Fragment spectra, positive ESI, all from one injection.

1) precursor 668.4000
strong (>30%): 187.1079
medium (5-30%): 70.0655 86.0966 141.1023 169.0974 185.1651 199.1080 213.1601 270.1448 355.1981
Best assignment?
Fragments with one fitting formula: 86.0966 C5H12N+, 70.0655 C4H8N+. tR 1.9 min.

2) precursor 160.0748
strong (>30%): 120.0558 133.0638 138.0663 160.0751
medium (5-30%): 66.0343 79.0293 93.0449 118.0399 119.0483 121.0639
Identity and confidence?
Precursor loses HCN to 133.0638. Fragments with one fitting formula: 93.0449 C5H5N2+, 66.0343 C4H4N+. tR 6.5 min.

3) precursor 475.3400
strong (>30%): 69.0703 [C5H9+] 81.0701 [C6H9+] 83.0858 [C6H11+] 95.0857 [C7H11+] 107.0856 [C8H11+] 109.1013 [C8H13+] 121.1013 133.1014 271.2054 [C19H27O+] 457.3323 [C29H45O4+]
Annotation?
Ion formula probably C29H47O5+. Class: Prenol lipids. A better scan would help confirm this. Confidence 0.86. tR 5.2 min.

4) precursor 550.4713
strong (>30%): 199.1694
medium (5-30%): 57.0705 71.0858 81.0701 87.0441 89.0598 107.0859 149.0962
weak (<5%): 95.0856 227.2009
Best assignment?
Fragments with one fitting formula: 107.0859 C8H11+, 89.0598 C4H9O2+, 87.0441 C4H7O2+, 81.0701 C6H9+, 71.0858 C5H11+, 57.0705 C4H9+. Formula candidates: C30H64NO7+ 0.25. tR 6.2 min.

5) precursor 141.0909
strong (>30%): 85.0286 [C4H5O2+] 95.0857 [C7H11+] 97.0650 [C6H9O+]
medium (5-30%): 67.0547 [C5H7+] 71.0495 [C4H7O+] 81.0702 [C6H9+] 95.0493 [C6H7O+] 99.0442 [C5H7O2+] 123.0806 141.0911 [precursor]
What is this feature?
C8H13O2+; most likely C8H12O2 as [M+H]+. No structure assigned. Confidence 0.77. tR 2.6 min.

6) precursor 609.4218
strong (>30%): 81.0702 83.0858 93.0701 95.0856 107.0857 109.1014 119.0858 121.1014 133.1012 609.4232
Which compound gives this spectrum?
Formula candidates: C31H61O11+ 0.78; C32H57N4O7+ 0.10. If right, neutral C31H60O11, [M+H]+. If C31H61O11+: assigned ions: 119.0858 C9H11+, 109.1014 C8H13+, 107.0857 C8H11+, 95.0856 C7H11+, 93.0701 C7H9+, 83.0858 C6H11+, 81.0702 C6H9+. tR 5.4 min.

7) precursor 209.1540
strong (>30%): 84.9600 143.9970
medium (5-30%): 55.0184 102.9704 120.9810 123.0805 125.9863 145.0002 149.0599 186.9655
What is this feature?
Composition C13H21O2+; not identified further. A better scan would help confirm this. Much of the strong signal is not assigned to this ion. tR 8.2 min.

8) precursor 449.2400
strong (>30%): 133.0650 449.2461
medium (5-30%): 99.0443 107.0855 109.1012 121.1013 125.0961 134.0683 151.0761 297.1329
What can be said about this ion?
Fragments with one fitting formula: 109.1012 C8H13+, 107.0855 C8H11+. tR 4.6 min.

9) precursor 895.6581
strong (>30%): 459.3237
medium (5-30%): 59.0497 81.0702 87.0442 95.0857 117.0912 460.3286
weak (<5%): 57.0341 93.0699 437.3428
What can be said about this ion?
Fragments with one fitting formula: 95.0857 C7H11+, 87.0442 C4H7O2+, 81.0702 C6H9+, 59.0497 C3H7O+. tR 6.0 min.

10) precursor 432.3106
strong (>30%): 76.0397 [C2H6NO2+] 107.0857 [C8H11+] 125.0964 321.2576 [C24H33+] 339.2693 [C24H35O+] 414.3010 [C26H40NO3+]
medium (5-30%): 109.1014 [C8H13+] 123.0805 227.1280 [C12H19O4+] 397.2230
Identity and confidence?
[M+H-H2O]+ of C26H43NO5; probably glycodeoxycholic acid, CC(CCC(=O)NCC(=O)O)C1CCC2C3CCC4CC(O)CCC4(C)C3CC(O)C12C or a near isomer. Class: Steroids and steroid derivatives. Confidence 0.83. tR 4.1 min.
Candidates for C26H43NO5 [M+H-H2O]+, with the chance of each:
  glycodeoxycholic acid, CC(CCC(=O)NCC(=O)O)C1CCC2C3CCC4CC(O)CCC4(C)C3CC(O)C12C: 46%
  Glycoursodeoxycholic acid, CC(CCC(=O)NCC(=O)O)C1CCC2C3C(O)CC4CC(O)CCC4(C)C3CCC12C: 12%
  something else: 42%

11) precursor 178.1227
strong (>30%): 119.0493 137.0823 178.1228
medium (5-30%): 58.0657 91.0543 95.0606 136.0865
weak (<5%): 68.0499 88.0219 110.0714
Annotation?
Composition C11H16NO+; not identified further. tR 6.7 min.

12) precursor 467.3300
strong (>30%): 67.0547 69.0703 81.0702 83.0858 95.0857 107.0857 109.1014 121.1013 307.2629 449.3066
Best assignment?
Fragments with one fitting formula: 109.1014 C8H13+, 107.0857 C8H11+, 95.0857 C7H11+, 83.0858 C6H11+, 81.0702 C6H9+, 69.0703 C5H9+, 67.0547 C5H7+. Formula candidates: C26H47N2O3S+ 0.38. tR 5.6 min.

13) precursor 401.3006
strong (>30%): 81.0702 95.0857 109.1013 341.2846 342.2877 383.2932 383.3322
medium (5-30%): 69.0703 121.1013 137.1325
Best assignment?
Fragments with one fitting formula: 137.1325 C10H17+, 109.1013 C8H13+, 95.0857 C7H11+, 81.0702 C6H9+, 69.0703 C5H9+. tR 5.7 min.

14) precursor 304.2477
strong (>30%): 155.1069 [C9H15O2+] 165.1276 [C11H17O+] 251.2008 [C16H27O2+] 269.2114 [C16H29O3+]
medium (5-30%): 95.0856 [C7H11+] 107.0857 [C8H11+] 127.0755 [C7H11O2+] 127.1118 [C8H15O+] 147.1170 [C11H15+] 233.1902 [C16H25O+]
Best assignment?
C16H34NO4+; most likely C16H30O4 as [M+NH4]+. No structure assigned. Confidence 0.87. tR 3.5 min.

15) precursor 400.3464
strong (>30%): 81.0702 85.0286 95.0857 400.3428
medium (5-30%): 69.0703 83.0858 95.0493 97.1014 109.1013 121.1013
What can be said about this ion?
Fragments with one fitting formula: 109.1013 C8H13+, 97.1014 C7H13+, 95.0857 C7H11+, 85.0286 C4H5O2+, 83.0858 C6H11+, 81.0702 C6H9+, 69.0703 C5H9+. tR 5.5 min.

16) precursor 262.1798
strong (>30%): 262.1799 [precursor]
medium (5-30%): 57.0705 [C4H9+] 58.0657 [C3H8N+] 189.0907 [C12H13O2+]
weak (<5%): 81.0699 [C6H9+] 119.0855 [C9H11+] 133.1016 147.1171 [C11H15+] 149.0594 [C9H9O2+] 164.1071 [C10H14NO+]
Identity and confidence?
Ion formula probably C16H24NO2+. Confidence 0.80. tR 7.1 min.

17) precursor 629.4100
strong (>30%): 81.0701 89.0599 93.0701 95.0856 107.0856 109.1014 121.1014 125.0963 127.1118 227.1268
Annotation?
Fragments with one fitting formula: 109.1014 C8H13+, 107.0856 C8H11+, 95.0856 C7H11+, 93.0701 C7H9+, 89.0599 C4H9O2+, 81.0701 C6H9+. Formula candidates: C30H61O13+ 0.12. tR 5.3 min.

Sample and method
Species: Homo sapiens
Mass spectrometer: Q Exactive
Preparation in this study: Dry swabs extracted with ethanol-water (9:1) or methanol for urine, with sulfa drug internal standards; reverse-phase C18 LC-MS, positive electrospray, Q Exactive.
Run details: method: C18 positive ESI, Q Exactive; clinical group: healthy; extract: ethanol-water (9:1); material: vagina
Project: Amerindians UrbanizationGradient
